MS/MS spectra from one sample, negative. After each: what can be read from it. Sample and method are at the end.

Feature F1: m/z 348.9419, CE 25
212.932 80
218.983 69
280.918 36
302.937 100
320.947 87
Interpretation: Likely inorganic or metal-containing ion. Retention time: 8 s.

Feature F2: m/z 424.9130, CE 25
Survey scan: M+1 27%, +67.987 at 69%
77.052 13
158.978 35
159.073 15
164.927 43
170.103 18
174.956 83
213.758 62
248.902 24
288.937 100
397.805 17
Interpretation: Likely inorganic or metal-containing ion. Retention time: 8 s.

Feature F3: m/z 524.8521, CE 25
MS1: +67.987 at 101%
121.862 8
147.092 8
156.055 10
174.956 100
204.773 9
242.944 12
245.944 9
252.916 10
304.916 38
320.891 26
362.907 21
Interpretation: Likely inorganic or metal-containing ion. Retention time: 8 s.

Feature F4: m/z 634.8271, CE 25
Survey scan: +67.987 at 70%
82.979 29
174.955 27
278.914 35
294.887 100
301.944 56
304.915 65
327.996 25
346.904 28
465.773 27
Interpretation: Likely inorganic or metal-containing ion. Retention time: 8 s.

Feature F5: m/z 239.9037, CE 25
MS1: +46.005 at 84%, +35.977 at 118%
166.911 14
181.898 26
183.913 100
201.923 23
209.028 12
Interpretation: Likely inorganic or metal-containing ion. Retention time: 8 s.

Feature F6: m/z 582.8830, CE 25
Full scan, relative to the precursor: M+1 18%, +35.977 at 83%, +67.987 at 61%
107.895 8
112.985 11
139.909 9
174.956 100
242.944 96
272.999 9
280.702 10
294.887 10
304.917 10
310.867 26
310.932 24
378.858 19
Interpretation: Likely inorganic or metal-containing ion. Retention time: 9 s.

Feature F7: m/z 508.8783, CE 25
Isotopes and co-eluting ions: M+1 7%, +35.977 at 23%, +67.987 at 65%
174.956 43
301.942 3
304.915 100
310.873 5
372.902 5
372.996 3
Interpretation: Likely inorganic or metal-containing ion. Retention time: 10 s.

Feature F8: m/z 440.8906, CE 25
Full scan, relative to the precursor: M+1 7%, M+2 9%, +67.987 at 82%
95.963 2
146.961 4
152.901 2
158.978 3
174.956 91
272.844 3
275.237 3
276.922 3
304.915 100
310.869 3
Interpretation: Likely inorganic or metal-containing ion. A better scan would help confirm this. Retention time: 10 s.

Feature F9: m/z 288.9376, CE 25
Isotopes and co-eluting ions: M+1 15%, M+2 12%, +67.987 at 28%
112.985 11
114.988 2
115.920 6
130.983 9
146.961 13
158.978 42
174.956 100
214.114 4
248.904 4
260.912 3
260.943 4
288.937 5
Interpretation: Likely inorganic or metal-containing ion. Retention time: 10 s.

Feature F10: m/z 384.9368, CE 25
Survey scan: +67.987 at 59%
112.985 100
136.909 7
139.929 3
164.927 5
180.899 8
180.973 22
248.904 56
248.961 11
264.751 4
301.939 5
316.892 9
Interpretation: Likely inorganic or metal-containing ion. Retention time: 11 s.

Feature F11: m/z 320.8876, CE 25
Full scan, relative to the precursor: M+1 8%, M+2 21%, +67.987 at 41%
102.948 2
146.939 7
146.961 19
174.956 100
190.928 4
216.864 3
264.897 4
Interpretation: Likely inorganic or metal-containing ion. Retention time: 11 s.

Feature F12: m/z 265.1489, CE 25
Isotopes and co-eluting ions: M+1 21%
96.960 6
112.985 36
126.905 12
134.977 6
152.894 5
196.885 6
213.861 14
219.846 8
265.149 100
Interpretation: Likely inorganic or metal-containing ion. A better scan would help confirm this. Retention time: 11 s.

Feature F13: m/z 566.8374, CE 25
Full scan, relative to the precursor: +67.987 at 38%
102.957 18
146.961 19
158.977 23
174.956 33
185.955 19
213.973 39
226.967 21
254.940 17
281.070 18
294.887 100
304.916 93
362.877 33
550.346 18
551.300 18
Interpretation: Likely inorganic or metal-containing ion. Retention time: 11 s.

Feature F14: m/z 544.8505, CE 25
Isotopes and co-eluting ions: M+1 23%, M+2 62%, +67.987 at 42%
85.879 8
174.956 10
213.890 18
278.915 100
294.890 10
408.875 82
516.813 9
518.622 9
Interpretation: Likely inorganic or metal-containing ion. Retention time: 12 s.

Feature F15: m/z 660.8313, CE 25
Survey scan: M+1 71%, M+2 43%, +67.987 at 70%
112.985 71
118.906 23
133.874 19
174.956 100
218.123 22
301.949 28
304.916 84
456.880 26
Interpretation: Likely inorganic or metal-containing ion. Retention time: 12 s.

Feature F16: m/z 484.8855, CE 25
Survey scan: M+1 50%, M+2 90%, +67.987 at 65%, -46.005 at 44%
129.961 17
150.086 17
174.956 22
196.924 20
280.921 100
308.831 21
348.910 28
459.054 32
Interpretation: Likely inorganic or metal-containing ion. Retention time: 12 s.

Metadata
Source: Homo sapiens
Acquired on: ABI Sciex 6600 TripleTOF
Preparation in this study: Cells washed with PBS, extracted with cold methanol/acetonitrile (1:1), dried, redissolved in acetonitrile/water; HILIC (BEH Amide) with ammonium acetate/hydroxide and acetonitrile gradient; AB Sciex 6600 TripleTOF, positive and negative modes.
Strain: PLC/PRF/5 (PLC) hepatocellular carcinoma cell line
Genotype: circLARP2 knockout
Material: Cultured cells
Sample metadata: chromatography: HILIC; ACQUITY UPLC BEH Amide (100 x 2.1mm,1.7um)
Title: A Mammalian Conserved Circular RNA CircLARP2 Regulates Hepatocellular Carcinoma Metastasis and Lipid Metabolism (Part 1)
